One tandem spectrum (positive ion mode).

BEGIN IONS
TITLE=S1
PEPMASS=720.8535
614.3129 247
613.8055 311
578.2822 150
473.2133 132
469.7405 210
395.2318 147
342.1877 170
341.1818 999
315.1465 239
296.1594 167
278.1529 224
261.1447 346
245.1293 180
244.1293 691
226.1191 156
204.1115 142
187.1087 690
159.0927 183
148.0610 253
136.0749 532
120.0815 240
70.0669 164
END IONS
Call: Low-mass fragments fit 120.0815 C8H10N+. Elutes at 4.1 min.

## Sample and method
Source given for the study: food metagenome
Acquired on: maXis
This injection: method: C18 reverse phase UHPLC, ESI positive, Bruker maXis impact HD; extract: ethanol-water (19:1); material: Cheese_cow_soft_bloomy; setting: solid material, frozen
Project: GFOP - Food - Beverage - Data set 1
